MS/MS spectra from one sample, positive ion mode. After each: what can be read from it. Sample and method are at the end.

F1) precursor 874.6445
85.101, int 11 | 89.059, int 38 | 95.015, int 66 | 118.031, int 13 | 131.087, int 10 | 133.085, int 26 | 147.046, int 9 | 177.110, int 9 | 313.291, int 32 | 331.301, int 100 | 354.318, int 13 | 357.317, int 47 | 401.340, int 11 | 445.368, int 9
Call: Tentative composition C44H92NO15+. This scan alone may not settle the call. It comes off at 11.3 min.

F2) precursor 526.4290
57.070, int 6 [C4H9+] | 71.085, int 17 [C5H11+] | 73.064, int 4 | 85.101, int 16 [C6H13+] | 87.044, int 4 [C4H7O2+] | 89.059, int 100 | 107.070, int 9 [C4H11O3+] | 117.090, int 4 [C6H13O2+] | 130.086, int 5 | 133.085, int 98 | 177.111, int 27 | 239.149, int 5 [C10H23O6+] | 283.174, int 5 [C12H27O7+] | 327.199, int 8 [C14H31O8+]
Call: [M+NH4]+ of C27H56O8; a weak lead is CCCCCCCCCCCCCOCCOCCOCCOCCOCCOCCOCCO or something close to it. Likely class: Organooxygen compounds. It comes off at 11.4 min.
Candidates for C27H56O8 [M+NH4]+, with the chance of each: CCCCCCCCCCCCCOCCOCCOCCOCCOCCOCCOCCO (0.67); CC(C)CCCCCCCCCCOCCOCCOCCOCCOCCOCCOCCO (0.04); none of these (0.29)

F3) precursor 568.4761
57.070, int 7 [C4H9+] | 71.086, int 20 [C5H11+] | 85.101, int 20 [C6H13+] | 87.044, int 11 [C4H7O2+] | 89.059, int 100 | 107.070, int 7 [C4H11O3+] | 117.091, int 8 [C6H13O2+] | 133.085, int 83 | 143.107, int 11 [C8H15O2+] | 177.112, int 20 | 189.091, int 19 [C12H13O2+] | 331.666, int 6 | 407.302, int 6 | 482.739, int 7
Call: [M+NH4]+ of C30H62O8; a weak lead is CCCCCCCCCCCCCCCCOCCOCCOCCOCCOCCOCCOCCO or something close to it. Likely class: Organooxygen compounds. It comes off at 11.2 min.
Candidates for C30H62O8 [M+NH4]+, with the chance of each: CCCCCCCCCCCCCCCCOCCOCCOCCOCCOCCOCCOCCO (0.61); none of these (0.39)

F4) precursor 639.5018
57.070, int 25 [C4H9+] | 59.049, int 49 [C3H7O+] | 69.070, int 7 [C5H9+] | 71.085, int 100 [C5H11+] | 81.069, int 8 [C6H9+] | 83.085, int 8 [C6H11+] | 85.100, int 9 [C6H13+] | 87.044, int 6 [C4H7O2+] | 89.059, int 16 | 97.100, int 14 [C7H13+] | 113.132, int 8 [C8H17+] | 115.074, int 8 [C6H11O2+] | 117.090, int 42 [C6H13O2+] | 133.085, int 7
Call: Tentative composition C34H71O10+. This ion alone may not settle the call. It comes off at 10.9 min.

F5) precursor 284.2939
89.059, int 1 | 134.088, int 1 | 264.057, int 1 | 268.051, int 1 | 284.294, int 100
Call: Ion formula C18H38NO+; adduct and structure open. It comes off at 11.1 min.

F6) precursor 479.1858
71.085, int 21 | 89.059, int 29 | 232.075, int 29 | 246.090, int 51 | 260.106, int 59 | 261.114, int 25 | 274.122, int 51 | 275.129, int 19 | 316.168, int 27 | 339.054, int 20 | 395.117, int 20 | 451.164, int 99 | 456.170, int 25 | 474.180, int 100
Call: By mass alone: 89.059 C4H9O2+, 71.085 C5H11+. No formula scored well. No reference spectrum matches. It comes off at 11.0 min.

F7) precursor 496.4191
57.070, int 4 | 71.085, int 11 [C5H11+] | 85.101, int 11 [C6H13+] | 87.044, int 2 | 89.059, int 88 | 107.070, int 8 [C4H11O3+] | 130.086, int 3 | 133.085, int 100 | 151.096, int 5 [C6H15O4+] | 177.112, int 30 | 195.122, int 8 [C8H19O5+] | 239.148, int 9 [C10H23O6+] | 283.174, int 30 [C12H27O7+]
Call: Likely formula C26H54O7 ([M+NH4]+, ion C26H58NO7+). Likely class: Organooxygen compounds. It comes off at 11.7 min.
Candidates for C26H54O7 [M+NH4]+, with the chance of each: 3,6,9,12,15,18-Hexaoxadotriacontan-1-ol, CCCCCCCCCCCCCCOCCOCCOCCOCCOCCOCCO (0.30); CCCCCCCCCCCCC(C)OCCOCCOCCOCCOCCOCCO (in silico) (0.07); none of these (0.63)

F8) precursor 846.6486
59.049, int 23 [C3H7O+] | 97.100, int 6 [C7H13+] | 101.096, int 7 [C6H13O+] | 115.074, int 8 [C6H11O2+] | 115.111, int 53 [C7H15O+] | 117.090, int 60 [C6H13O2+] | 173.153, int 100 [C10H21O2+]
Call: Likely formula C43H88O14 ([M+NH4]+, ion C43H92NO14+). Likely class: Organooxygen compounds. It comes off at 10.8 min.
Candidates for C43H88O14 [M+NH4]+, with the chance of each: CCCCOCC(C)OCC(C)OCC(C)OCC(C)OCC(C)OCC(C)OCC(C)OCC(C)OCC(C)OCC(C)OCC(C)OCC(C)OCC(C)O (in silico) (0.17); CCCCOC(C)COC(C)COC(C)COC(C)COC(C)COC(C)COC(C)COC(C)COC(C)COC(C)COC(C)COC(C)COC(C)CO (0.09); none of these (0.74)

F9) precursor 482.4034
57.070, int 7 [C4H9+] | 71.085, int 16 [C5H11+] | 85.101, int 15 [C6H13+] | 89.059, int 100 | 97.101, int 3 | 107.070, int 8 [C4H11O3+] | 117.091, int 4 | 130.086, int 4 | 133.085, int 89 | 151.096, int 4 [C6H15O4+] | 177.112, int 24 | 195.122, int 6 [C8H19O5+] | 239.148, int 6 [C10H23O6+] | 283.174, int 19 [C12H27O7+]
Call: Likely formula C25H52O7 ([M+NH4]+, ion C25H56NO7+). Likely class: Organooxygen compounds. It comes off at 11.3 min.
Candidates for C25H52O7 [M+NH4]+, with the chance of each: CCCCCCCCCCCCCOCCOCCOCCOCCOCCOCCO (0.27); CCCCCCCCCCCC(C)OCCOCCOCCOCCOCCOCCO (in silico) (0.08); none of these (0.65)

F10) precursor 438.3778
57.070, int 8 [C4H9+] | 71.085, int 14 [C5H11+] | 85.101, int 15 [C6H13+] | 89.059, int 100 | 107.070, int 8 [C4H11O3+] | 133.085, int 86 | 151.096, int 12 [C6H15O4+] | 177.112, int 17 | 232.075, int 9 | 239.148, int 34 [C10H23O6+] | 246.091, int 12 | 260.106, int 11 | 274.122, int 12 | 316.169, int 7
Call: Likely formula C23H48O6 ([M+NH4]+, ion C23H52NO6+). Likely class: Organooxygen compounds. It comes off at 11.3 min.
Candidates for C23H48O6 [M+NH4]+, with the chance of each: 2-[2-[2-[2-(2-tridecoxyethoxy)ethoxy]ethoxy]ethoxy]ethanol, CCCCCCCCCCCCCOCCOCCOCCOCCOCCO (0.20); CCCCCCCCCCCC(C)OCCOCCOCCOCCOCCO (in silico) (0.11); none of these (0.69)

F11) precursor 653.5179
57.034, int 5 [C3H5O+] | 57.067, int 6 | 57.070, int 22 [C4H9+] | 59.049, int 41 [C3H7O+] | 71.085, int 100 [C5H11+] | 83.085, int 7 [C6H11+] | 97.101, int 8 [C7H13+] | 111.116, int 8 [C8H15+] | 113.132, int 12 [C8H17+] | 117.091, int 47 [C6H13O2+] | 175.132, int 4 [C9H19O3+] | 388.365, int 4 | 475.176, int 6 | 525.192, int 4
Call: Likely formula C35H72O10 ([M+H]+, ion C35H73O10+). Likely class: Organooxygen compounds. It comes off at 11.1 min.
Candidates for C35H72O10 [M+H]+, with the chance of each: CCCCCCCCOCC(C)OCC(C)OCC(C)OCC(C)OCC(C)OCC(C)OCC(C)OCC(C)OCC(C)O (in silico) (0.16); CCCCCCCCCCCCOCCOCCOCCOCCOC(C)COC(C)COC(C)COC(C)COC(C)CO (0.04); CC(C)COCC(C)OCC(C)OCC(C)OCC(C)OCC(C)OCC(C)OCC(C)OCC(C)OCC(C)OCC(C)C (0.03); none of these (0.77)

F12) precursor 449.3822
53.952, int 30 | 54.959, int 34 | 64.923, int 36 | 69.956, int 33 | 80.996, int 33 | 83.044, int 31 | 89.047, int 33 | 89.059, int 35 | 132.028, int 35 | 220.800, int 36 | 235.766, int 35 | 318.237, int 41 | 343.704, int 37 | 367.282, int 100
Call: Ion formula C25H53O6+; adduct and structure open. This scan alone may not settle the call. It comes off at 10.9 min.

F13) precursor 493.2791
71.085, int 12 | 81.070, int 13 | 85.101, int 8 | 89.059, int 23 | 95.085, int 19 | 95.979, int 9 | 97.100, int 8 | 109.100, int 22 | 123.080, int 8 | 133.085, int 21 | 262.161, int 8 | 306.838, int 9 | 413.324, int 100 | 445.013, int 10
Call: Ion formula C22H46NaO8S+; adduct and structure open. This scan alone may not settle the call. It comes off at 11.6 min.

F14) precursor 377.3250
57.070, int 8 [C4H9+] | 71.085, int 19 [C5H11+] | 73.064, int 2 | 85.101, int 16 [C6H13+] | 89.059, int 100 | 90.063, int 3 | 97.101, int 2 | 107.070, int 13 [C4H11O3+] | 130.086, int 4 | 133.085, int 61 | 134.089, int 3 | 151.096, int 12 [C6H15O4+] | 177.112, int 8 | 195.122, int 27 [C8H19O5+]
Call: [M+H]+ of C21H44O5; a weak lead is 2-[2-[2-(2-tridecoxyethoxy)ethoxy]ethoxy]ethanol, CCCCCCCCCCCCCOCCOCCOCCOCCO or something close to it. Likely class: Organooxygen compounds. It comes off at 10.9 min.
Candidates for C21H44O5 [M+H]+, with the chance of each: 2-[2-[2-(2-tridecoxyethoxy)ethoxy]ethoxy]ethanol, CCCCCCCCCCCCCOCCOCCOCCOCCO (0.58); none of these (0.42)

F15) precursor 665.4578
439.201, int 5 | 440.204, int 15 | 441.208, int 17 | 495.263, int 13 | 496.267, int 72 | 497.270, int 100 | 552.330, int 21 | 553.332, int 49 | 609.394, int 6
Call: Tentative composition C42H64O4P+. What was isolated is the M+2 isotope of that ion. It comes off at 11.1 min.

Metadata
Source given for the study: environmental samples
Instrument: LTQ Orbitrap Elite
Study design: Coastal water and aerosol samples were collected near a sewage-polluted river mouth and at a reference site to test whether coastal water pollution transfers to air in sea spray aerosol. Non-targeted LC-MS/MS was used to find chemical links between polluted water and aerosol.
This injection: material: sea spray aerosol on filter
Project: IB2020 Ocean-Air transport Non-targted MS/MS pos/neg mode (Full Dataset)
